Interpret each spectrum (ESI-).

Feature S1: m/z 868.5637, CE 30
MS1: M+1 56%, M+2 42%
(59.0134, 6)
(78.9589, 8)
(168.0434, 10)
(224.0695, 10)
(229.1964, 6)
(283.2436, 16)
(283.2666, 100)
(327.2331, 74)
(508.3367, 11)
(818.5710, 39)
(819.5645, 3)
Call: Ion formula probably C48H84ClNO8P-. Elutes at 18.0 min.

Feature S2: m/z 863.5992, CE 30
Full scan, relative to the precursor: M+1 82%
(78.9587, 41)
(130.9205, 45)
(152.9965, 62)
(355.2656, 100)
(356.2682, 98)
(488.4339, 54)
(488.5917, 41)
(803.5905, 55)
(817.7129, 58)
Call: Ion formula C49H85NO9P-; adduct and structure open. The selected precursor is its M+1 isotope peak. Elutes at 18.0 min.

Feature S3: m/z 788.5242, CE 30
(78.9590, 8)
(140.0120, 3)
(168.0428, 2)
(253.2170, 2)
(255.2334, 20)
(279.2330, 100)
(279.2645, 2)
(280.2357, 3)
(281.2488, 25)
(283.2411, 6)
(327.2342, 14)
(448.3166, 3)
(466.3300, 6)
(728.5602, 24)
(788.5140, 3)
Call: Probably PE 40:7, C45H76NO8P, as [M-H]-. The spectrum may be mixed. Elutes at 18.1 min.
Peaks: 788.5140 precursor | 466.3300 C23H49NO6P- | 281.2488 C18H33O2- | 279.2330 C18H31O2- | 255.2334 C16H31O2- | 78.9590 O3P-

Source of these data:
MS platform: Thermo Q Exactive Orbitrap
This injection: method: negative mode; run type: pooled QC; sample source: Heart; chromatography: Reversed phase; Imtakt Cadenza CD-C18 (150 x 2.1mm, 3um); treatment: Control Diet; genotype: WT
Project: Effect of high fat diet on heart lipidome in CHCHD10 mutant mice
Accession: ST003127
